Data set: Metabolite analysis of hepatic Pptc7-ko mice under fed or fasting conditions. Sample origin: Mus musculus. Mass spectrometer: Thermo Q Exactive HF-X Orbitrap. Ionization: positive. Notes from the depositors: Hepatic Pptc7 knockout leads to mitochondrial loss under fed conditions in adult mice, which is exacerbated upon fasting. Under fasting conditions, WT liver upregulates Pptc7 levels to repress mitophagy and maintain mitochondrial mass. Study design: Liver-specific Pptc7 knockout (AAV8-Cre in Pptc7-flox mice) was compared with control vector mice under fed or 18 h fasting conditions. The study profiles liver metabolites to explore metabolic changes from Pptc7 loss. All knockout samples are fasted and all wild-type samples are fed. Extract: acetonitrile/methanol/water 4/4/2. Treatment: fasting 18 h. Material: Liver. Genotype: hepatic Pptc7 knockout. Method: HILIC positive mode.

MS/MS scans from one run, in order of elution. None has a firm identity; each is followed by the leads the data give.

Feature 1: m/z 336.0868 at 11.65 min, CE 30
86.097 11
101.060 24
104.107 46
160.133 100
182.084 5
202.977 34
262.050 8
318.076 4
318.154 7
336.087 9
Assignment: By mass alone: 104.107 C5H14NO+, 101.060 C5H9O2+, 86.097 C5H12N+. Candidate ion formulas, none certain: C11H20N3O5P2+, score 0.40; C14H19NNaO5S+, score 0.20; C9H23NO8PS+, score 0.09. The spectrum may be mixed.

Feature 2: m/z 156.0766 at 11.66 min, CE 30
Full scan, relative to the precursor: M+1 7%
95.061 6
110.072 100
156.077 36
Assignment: Tentatively histidine, NC(Cc1c[nH]cn1)C(=O)O or a related isomer (C6H9N3O2, [M+H]+). Likely class: Carboxylic acids and derivatives. (p = 0.56).
Possible structures for C6H9N3O2 [M+H]+ (probability): histidine, NC(Cc1c[nH]cn1)C(=O)O, p=0.47 | not listed, p=0.53
Assigned peaks: 95.061 C5H7N2+ | 110.072 C5H8N3+ | 156.077 C6H10N3O2+ precursor

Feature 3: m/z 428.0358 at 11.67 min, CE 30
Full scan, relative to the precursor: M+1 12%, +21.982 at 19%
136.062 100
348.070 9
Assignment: [M+H]+ of C10H15N5O10P2; best candidate, uncertain: Adenosine 5'-diphosphate, Nc1ncnc2c1ncn2C1OC(COP(=O)(O)OP(=O)(O)O)C(O)C1O. Likely class: Purine nucleotides. (p = 0.69).
Possible structures for C10H15N5O10P2 [M+H]+ (probability): Adenosine 5'-diphosphate, Nc1ncnc2c1ncn2C1OC(COP(=O)(O)OP(=O)(O)O)C(O)C1O, p=0.69 | Adenosine 3',5'-diphosphate, Nc1ncnc2c1ncn2C1OC(COP(=O)(O)O)C(OP(=O)(O)O)C1O, p=0.05 | not listed, p=0.26
Assigned peaks: 136.062 C5H6N5+ | 348.070 C10H15N5O7P+

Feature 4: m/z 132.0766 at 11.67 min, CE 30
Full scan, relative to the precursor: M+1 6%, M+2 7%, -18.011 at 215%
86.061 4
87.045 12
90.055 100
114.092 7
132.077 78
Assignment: Tentatively Creatine, CN(CC(=O)O)C(=N)N or a related isomer (C4H9N3O2, [M+H]+). Likely class: Carboxylic acids and derivatives. (p = 0.51).
Possible structures for C4H9N3O2 [M+H]+ (probability): Creatine, CN(CC(=O)O)C(=N)N, p=0.41 | not listed, p=0.59
Assigned peaks: 90.055 C3H8NO2+ | 132.077 C4H10N3O2+ precursor

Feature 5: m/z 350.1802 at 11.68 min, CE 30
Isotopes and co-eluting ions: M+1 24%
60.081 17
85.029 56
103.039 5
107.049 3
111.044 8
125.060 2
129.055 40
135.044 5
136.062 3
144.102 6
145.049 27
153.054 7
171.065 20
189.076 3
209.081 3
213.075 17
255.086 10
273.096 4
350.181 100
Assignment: Tentatively the lipid CAR 8:1;O4 (C15H27NO8, [M+H]+). (p = 0.64).
Assigned peaks: 60.081 C3H10N+ | 85.029 C4H5O2+ | 103.039 C4H7O3+ | 107.049 C7H7O+ | 111.044 C6H7O2+ | 129.055 C6H9O3+ | 135.044 C8H7O2+ | 144.102 C7H14NO2+ | 145.049 C6H9O4+ | 153.054 C8H9O3+ | 171.065 C8H11O4+ | 189.076 C8H13O5+ | 255.086 C12H15O6+ | 273.096 C12H17O7+ | 350.181 C15H28NO8+ precursor

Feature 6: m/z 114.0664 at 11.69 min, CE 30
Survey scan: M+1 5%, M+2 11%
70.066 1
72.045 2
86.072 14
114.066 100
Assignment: [M+H]+ of C4H7N3O; best candidate, uncertain: Creatinine, CN1CC(=O)NC1=N. (p = 0.59).
Possible structures for C4H7N3O [M+H]+ (probability): Creatinine, CN1CC(=O)NC1=N, p=0.59 | not listed, p=0.41
Assigned peaks: 72.045 C3H6NO+ | 86.072 C3H8N3+ | 114.066 C4H8N3O+ precursor

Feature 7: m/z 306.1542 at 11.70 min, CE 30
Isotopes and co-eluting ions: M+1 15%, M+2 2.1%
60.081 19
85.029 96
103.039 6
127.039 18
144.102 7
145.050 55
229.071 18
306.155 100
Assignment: Probably CAR 6:1;O3, C13H23NO7, as [M+H]+. (p = 0.85).
Assigned peaks: 60.081 C3H10N+ | 85.029 C4H5O2+ | 103.039 C4H7O3+ | 127.039 C6H7O3+ | 144.102 C7H14NO2+ | 145.050 C6H9O4+ | 229.071 C10H13O6+ | 306.155 C13H24NO7+ precursor

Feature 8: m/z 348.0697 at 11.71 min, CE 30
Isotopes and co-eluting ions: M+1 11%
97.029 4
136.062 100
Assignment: Tentatively adenosine 5'-monophosphate, Nc1ncnc2c1ncn2C1OC(COP(=O)(O)O)C(O)C1O or a related isomer (C10H14N5O7P, [M+H]+). A better scan would help confirm this. (p = 0.58).
Possible structures for C10H14N5O7P [M+H]+ (probability): adenosine 5'-monophosphate, Nc1ncnc2c1ncn2C1OC(COP(=O)(O)O)C(O)C1O, p=0.40 | 2'-Adenylic acid, Nc1ncnc2c1ncn2C1OC(CO)C(O)C1OP(=O)(O)O, p=0.06 | 3'-AMP, Nc1ncnc2c1ncn2C1OC(CO)C(OP(=O)(O)O)C1O, p=0.05 | Alpha-adenosine monophosphate, Nc1ncnc2ncn(C3OC(COP(=O)(O)O)C(O)C3O)c12, p=0.03 | not listed, p=0.46
Assigned peaks: 136.062 C5H6N5+
